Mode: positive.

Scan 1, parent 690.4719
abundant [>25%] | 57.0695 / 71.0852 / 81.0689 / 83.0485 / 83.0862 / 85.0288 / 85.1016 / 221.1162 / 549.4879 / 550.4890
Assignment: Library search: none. Formula: undetermined. Fragments with one fitting formula: 85.1016 C6H13+, 85.0288 C4H5O2+, 83.0862 C6H11+, 71.0852 C5H11+, 57.0695 C4H9+. Observed at 2.7 min.

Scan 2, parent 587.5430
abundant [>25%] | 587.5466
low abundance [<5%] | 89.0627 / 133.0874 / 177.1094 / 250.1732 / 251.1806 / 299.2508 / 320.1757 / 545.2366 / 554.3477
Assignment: Composition C36H72N2NaO2+; not identified further. Another ion of the same compound would help confirm this. Observed at 2.7 min.

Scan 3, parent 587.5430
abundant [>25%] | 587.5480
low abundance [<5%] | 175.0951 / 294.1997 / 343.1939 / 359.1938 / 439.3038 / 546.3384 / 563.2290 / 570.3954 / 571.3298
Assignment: Composition C36H72N2NaO2+; not identified further. Another ion of the same compound would help confirm this. Observed at 2.8 min.

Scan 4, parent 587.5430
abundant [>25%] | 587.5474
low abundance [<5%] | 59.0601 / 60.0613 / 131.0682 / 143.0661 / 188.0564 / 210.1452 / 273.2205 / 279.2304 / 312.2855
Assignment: Composition C36H72N2NaO2+; not identified further. Another ion of the same compound would help confirm this. Observed at 2.8 min.

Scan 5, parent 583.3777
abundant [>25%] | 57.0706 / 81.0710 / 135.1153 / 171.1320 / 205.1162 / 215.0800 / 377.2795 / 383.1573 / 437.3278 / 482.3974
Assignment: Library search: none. Formula: undetermined. Fragments with one fitting formula: 81.0710 C6H9+, 57.0706 C4H9+. Observed at 2.8 min.

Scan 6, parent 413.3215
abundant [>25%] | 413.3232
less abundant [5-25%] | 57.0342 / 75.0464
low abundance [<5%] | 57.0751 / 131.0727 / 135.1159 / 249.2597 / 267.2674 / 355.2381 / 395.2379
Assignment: Composition C24H45O5+; not identified further. A better scan would help confirm this. Observed at 2.9 min.

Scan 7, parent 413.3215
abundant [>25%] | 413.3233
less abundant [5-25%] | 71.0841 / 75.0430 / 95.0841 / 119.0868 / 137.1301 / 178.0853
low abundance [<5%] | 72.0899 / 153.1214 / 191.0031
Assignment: Composition C24H45O5+; not identified further. A better scan would help confirm this. Observed at 2.9 min.

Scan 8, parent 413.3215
abundant [>25%] | 57.0335 [C3H5O+] / 57.0704 [C4H9+] / 67.0532 [C5H7+] / 71.0868 [C5H11+] / 85.1039 / 107.0476 [C7H7O+] / 120.0897 / 131.0823 / 191.0061 / 268.2009
Assignment: Composition C24H45O5+; not identified further. A better scan would help confirm this. Observed at 2.9 min.

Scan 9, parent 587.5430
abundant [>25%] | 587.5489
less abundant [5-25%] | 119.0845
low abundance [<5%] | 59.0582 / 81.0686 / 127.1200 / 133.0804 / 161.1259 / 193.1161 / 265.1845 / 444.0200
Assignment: Composition C36H72N2NaO2+; not identified further. Another ion of the same compound would help confirm this. Observed at 2.9 min.

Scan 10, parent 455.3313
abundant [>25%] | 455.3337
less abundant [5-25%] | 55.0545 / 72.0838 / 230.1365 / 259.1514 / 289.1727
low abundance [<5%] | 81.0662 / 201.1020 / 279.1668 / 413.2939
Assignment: Ion formula probably C24H48NaO6+. A better scan would help confirm this. Observed at 2.9 min.

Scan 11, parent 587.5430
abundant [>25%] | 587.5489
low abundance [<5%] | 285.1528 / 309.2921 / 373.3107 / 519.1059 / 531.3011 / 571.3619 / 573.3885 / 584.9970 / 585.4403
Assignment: Composition C36H72N2NaO2+; not identified further. Another ion of the same compound would help confirm this. Observed at 2.9 min.

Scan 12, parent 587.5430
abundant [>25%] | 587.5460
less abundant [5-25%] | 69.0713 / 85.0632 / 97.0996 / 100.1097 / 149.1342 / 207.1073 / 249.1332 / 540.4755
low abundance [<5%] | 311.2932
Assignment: Ion formula probably C36H72N2NaO2+. Another ion of the same compound would help confirm this. Observed at 2.9 min.

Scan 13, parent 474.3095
abundant [>25%] | 362.1889 [C20H29NO3P+ (loss of C8H16)] / 418.2518 [C24H37NO3P+ (loss of C4H8)]
less abundant [5-25%] | 57.0692 [C4H9+] / 306.1255 [C16H21NO3P+ (loss of C12H24)] / 363.1925 / 419.2540 / 474.3117 [C28H45NO3P+ (precursor)]
low abundance [<5%] | 250.0648 / 364.1965 / 420.2552
Assignment: Ion formula probably C28H45NO3P+. Observed at 2.9 min.
Ranked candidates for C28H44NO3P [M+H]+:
CC(C)(C)c1ccc(OP(N)(=O)Oc2ccc(C(C)(C)C)cc2C(C)(C)C)c(C(C)(C)C)c1 (in silico) (13%)
other (87%)

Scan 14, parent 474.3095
abundant [>25%] | 57.0695 [C4H9+] / 250.0627 / 306.1253 [C16H21NO3P+ (loss of C12H24)] / 362.1906
less abundant [5-25%] | 251.0674 / 307.1277 / 363.1893
low abundance [<5%] | 147.1140 / 156.0212 / 174.0307 [C6H9NO3P+]
Assignment: Ion C28H45NO3P+, likely [M+H]+ of C28H44NO3P; structure open. Class: Benzene and substituted derivatives. Observed at 2.9 min.
Ranked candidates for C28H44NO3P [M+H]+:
CC(C)(C)c1ccc(OP(N)(=O)Oc2ccc(C(C)(C)C)cc2C(C)(C)C)c(C(C)(C)C)c1 (in silico) (18%)
other (82%)

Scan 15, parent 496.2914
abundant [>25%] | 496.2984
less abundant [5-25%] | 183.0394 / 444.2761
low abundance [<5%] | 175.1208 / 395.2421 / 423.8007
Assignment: Ion formula probably C28H44NNaO3P+. Another ion of the same compound would help confirm this. Observed at 3.0 min.

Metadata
Organism: Antarctic bacteria
MS platform: Agilent QTOF
Preparation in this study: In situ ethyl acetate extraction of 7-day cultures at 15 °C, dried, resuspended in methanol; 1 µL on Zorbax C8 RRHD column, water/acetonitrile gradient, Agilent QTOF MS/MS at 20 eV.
Medium: SCA
Treatment: untreated control
Study: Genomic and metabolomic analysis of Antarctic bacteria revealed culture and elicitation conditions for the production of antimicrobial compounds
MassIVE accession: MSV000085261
